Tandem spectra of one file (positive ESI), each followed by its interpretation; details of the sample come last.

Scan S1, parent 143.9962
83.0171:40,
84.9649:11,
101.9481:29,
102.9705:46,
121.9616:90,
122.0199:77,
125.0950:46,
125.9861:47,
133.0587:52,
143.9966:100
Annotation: Likely inorganic or metal-containing ion. This scan alone may not settle the call. tR 246 s.

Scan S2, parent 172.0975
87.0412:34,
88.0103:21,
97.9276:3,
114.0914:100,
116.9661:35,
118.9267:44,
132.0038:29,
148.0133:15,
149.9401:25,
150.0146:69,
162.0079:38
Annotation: Ion formula probably C8H14NO3+. Much of the strong signal is not assigned to this ion. tR 249 s.

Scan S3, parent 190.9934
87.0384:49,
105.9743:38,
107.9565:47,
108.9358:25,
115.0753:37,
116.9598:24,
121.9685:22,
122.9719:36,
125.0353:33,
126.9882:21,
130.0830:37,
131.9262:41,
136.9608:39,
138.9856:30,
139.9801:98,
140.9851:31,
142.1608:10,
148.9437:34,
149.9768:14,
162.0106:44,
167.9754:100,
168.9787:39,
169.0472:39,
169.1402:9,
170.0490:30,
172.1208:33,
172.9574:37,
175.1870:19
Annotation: Losses from the precursor: 3 H2O to 136.9608. tR 256 s.

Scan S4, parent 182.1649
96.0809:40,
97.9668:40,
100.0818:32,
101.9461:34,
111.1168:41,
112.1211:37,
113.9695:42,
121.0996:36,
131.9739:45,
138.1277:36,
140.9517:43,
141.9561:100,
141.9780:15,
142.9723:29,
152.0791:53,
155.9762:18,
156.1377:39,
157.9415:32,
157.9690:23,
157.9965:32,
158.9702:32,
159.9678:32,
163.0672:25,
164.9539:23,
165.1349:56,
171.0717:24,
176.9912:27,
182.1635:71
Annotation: Unassigned. tR 264 s.

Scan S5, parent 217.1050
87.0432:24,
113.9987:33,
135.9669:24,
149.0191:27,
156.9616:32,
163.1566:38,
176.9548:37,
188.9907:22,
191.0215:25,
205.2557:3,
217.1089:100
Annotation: No annotation. tR 275 s.

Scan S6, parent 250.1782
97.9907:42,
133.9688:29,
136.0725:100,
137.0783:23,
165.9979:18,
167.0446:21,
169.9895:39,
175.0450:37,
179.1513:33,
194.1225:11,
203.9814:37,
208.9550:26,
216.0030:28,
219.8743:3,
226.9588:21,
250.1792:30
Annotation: Ion formula probably C13H25NNaO2+. This ion alone may not settle the call. Much of the strong signal is not assigned to this ion. tR 277 s.

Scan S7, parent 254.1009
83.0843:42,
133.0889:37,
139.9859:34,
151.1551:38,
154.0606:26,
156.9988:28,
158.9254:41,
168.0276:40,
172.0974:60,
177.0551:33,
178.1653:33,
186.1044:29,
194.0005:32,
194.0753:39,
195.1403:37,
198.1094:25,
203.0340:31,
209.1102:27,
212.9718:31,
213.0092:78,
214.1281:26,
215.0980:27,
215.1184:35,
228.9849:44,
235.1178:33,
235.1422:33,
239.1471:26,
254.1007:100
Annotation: Not annotated. tR 286 s.

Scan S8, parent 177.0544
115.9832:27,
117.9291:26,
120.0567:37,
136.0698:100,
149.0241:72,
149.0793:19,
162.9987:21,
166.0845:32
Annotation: Composition C10H9O3+; not identified further. This scan alone may not settle the call. Much of the strong signal is not assigned to this ion. tR 291 s.

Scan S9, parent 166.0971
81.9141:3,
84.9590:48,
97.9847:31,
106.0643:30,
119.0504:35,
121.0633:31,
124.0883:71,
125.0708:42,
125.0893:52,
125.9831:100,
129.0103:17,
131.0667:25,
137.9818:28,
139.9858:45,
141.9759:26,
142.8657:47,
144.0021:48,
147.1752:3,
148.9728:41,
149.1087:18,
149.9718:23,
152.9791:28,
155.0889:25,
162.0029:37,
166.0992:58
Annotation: Ion formula probably C8H12N3O+. This scan alone may not settle the call. Much of the strong signal is not assigned to this ion. tR 295 s.

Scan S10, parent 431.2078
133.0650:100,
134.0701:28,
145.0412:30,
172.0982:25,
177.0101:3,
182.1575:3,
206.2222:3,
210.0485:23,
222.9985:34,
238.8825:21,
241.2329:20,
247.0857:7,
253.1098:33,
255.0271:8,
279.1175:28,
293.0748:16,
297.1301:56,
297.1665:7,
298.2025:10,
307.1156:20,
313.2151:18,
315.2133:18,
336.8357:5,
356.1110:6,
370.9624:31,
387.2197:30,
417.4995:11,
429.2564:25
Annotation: Ion formula probably C24H31O7+. Much of the strong signal is not assigned to this ion. tR 305 s.

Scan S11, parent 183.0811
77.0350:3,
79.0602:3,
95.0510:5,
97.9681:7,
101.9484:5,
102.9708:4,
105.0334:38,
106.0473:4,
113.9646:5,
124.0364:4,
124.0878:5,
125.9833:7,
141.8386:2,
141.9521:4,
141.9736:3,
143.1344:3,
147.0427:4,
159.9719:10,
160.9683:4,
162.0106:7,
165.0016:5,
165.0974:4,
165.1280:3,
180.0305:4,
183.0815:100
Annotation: Tentatively Benzophenone, O=C(c1ccccc1)c1ccccc1 or a related isomer (C13H10O, [M+H]+). tR 310 s.

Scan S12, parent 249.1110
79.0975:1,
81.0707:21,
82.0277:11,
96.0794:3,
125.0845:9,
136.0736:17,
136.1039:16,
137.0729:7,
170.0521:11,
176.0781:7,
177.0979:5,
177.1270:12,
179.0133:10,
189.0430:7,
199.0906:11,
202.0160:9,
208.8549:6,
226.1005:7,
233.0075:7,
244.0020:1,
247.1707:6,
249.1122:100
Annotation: Ion formula probably C12H18NaO4+. This ion alone may not settle the call. tR 315 s.

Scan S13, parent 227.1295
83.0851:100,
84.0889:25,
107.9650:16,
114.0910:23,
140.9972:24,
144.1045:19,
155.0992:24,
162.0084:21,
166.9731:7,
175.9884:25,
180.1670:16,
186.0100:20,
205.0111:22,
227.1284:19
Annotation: Formula candidates: C13H15N4+ 0.11. tR 315 s.

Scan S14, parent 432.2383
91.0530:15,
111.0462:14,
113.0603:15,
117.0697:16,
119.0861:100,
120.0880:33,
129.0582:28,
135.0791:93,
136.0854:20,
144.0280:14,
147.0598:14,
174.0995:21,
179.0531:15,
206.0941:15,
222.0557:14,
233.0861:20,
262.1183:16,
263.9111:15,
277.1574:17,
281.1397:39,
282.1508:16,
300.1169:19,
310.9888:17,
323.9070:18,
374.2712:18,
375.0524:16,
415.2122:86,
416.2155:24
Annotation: Ion formula probably C24H34NO6+. tR 320 s.

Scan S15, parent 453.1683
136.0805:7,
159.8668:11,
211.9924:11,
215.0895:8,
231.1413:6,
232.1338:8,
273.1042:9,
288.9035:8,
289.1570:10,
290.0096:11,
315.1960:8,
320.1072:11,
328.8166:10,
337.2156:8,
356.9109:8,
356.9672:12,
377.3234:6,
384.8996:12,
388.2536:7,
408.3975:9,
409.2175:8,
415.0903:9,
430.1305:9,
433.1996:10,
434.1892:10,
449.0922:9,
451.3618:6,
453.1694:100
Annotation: Ion formula probably C24H30KO6+. This ion alone may not settle the call. tR 323 s.

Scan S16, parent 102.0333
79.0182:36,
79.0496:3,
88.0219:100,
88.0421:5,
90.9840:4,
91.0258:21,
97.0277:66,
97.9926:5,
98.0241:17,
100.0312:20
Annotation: Unassigned. tR 325 s.

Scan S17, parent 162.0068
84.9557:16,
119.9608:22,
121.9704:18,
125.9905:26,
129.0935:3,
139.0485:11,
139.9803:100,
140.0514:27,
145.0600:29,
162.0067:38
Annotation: Losses from the precursor: C3H6 to 119.9608. tR 340 s.

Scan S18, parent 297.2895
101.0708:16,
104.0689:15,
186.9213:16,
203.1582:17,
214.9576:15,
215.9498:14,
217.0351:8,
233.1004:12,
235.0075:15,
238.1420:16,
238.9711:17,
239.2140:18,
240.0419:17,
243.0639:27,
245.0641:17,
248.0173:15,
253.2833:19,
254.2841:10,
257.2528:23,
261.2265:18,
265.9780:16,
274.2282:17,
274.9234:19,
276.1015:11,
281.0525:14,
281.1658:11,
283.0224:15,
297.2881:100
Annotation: Ion formula probably C18H37N2O+. This scan alone may not settle the call. Much of the strong signal is not assigned to this ion. tR 342 s.

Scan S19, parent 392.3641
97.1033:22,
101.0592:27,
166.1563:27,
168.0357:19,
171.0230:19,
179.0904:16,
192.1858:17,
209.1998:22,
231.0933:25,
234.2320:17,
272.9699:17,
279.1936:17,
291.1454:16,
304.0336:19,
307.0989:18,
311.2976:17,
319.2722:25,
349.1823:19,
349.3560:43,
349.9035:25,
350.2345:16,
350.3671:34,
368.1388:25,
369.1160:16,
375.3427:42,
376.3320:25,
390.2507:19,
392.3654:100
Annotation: Losses from the precursor: HNCO to 349.3560. tR 366 s.

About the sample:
Mass spectrometer: maXis
Run type: blank
Method: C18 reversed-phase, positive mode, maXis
Study: Skin of the Hadza - C18-LC-MS/MS Positive Polarity
Tags: food, honey, plants, environment
